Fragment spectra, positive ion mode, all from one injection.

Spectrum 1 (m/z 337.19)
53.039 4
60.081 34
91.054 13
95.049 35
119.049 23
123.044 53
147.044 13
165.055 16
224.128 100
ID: Small ions: 123.044 C7H7O2+, 95.049 C6H7O+, 91.054 C7H7+, 60.081 C3H10N+. No confident formula. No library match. Eluted at 9.2 min.

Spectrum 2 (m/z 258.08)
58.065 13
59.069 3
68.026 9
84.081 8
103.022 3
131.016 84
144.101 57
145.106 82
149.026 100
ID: Small ions: 84.081 C5H10N+, 58.065 C3H8N+. No confident formula. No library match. Eluted at 9.2 min.

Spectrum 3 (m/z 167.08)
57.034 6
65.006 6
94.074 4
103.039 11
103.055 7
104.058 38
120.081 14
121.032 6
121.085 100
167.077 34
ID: Small ions: 57.034 C3H5O+. No confident formula. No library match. Eluted at 9.2 min.

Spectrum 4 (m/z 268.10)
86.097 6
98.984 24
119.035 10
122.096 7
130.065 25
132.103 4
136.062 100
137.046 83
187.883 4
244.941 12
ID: Small ions: 130.065 C9H8N+, 86.097 C5H12N+. No confident formula. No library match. Eluted at 9.4 min.

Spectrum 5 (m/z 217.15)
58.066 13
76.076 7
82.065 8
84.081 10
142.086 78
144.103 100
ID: Small ions: 84.081 C5H10N+, 82.065 C5H8N+, 58.066 C3H8N+. No confident formula. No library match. Eluted at 9.5 min.

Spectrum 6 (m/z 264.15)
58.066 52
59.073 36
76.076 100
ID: Small ions: 58.066 C3H8N+. No confident formula. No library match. Eluted at 9.7 min.

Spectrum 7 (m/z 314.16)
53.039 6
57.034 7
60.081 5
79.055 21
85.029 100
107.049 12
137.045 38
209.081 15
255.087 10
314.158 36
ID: Small ions: 137.045 C5H5N4O+, 107.049 C7H7O+, 85.029 C4H5O2+, 79.055 C6H7+, 60.081 C3H10N+, 57.034 C3H5O+, 53.039 C4H5+. No confident formula. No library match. Eluted at 9.7 min.

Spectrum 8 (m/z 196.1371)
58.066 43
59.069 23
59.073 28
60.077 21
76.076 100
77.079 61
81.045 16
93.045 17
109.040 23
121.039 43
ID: Small ions: 76.076 C3H10NO+. No confident formula. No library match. Eluted at 9.8 min.

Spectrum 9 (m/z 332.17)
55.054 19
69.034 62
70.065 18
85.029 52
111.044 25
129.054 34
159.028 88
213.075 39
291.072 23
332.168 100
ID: Small ions: 129.054 C6H9O3+, 111.044 C6H7O2+, 85.029 C4H5O2+, 70.065 C4H8N+, 69.034 C4H5O+, 55.054 C4H7+. No confident formula. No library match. Eluted at 9.8 min.

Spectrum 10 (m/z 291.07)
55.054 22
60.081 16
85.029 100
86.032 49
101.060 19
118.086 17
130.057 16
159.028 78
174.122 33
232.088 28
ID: Small ions: 101.060 C5H9O2+, 85.029 C4H5O2+, 60.081 C3H10N+, 55.054 C4H7+. No confident formula. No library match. Eluted at 9.8 min.

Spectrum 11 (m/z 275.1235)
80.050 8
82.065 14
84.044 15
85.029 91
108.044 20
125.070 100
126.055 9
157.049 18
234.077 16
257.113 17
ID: Small ions: 157.049 C7H9O4+, 126.055 C6H8NO2+, 108.044 C6H6NO+, 85.029 C4H5O2+, 84.044 C4H6NO+, 82.065 C5H8N+, 80.050 C5H6N+. No confident formula. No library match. Eluted at 9.9 min.

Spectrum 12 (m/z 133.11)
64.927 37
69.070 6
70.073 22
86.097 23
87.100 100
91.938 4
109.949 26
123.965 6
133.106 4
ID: Small ions: 86.097 C5H12N+. No confident formula. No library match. Eluted at 9.9 min.

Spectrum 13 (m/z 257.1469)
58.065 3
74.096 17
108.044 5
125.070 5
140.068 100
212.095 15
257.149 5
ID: Small ions: 74.096 C4H12N+. No confident formula. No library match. Eluted at 10.0 min.

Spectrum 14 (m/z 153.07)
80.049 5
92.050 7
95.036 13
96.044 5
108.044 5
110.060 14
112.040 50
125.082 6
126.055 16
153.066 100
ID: No confident formula. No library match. Eluted at 10.0 min.

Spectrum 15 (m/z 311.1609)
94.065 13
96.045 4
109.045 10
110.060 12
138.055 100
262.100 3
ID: Small ions: 110.060 C6H8NO+, 94.065 C6H8N+. No confident formula. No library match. Eluted at 10.2 min.

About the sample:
Species: Homo sapiens
MS platform: Q Exactive
Run details: smoking: NonSmoker; clinical group: resistant hypertension patients; method: pHILIC, Q Exactive, positive mode MS/MS; extract: chloroform/methanol/water (1:3:1); material: urine
Dataset: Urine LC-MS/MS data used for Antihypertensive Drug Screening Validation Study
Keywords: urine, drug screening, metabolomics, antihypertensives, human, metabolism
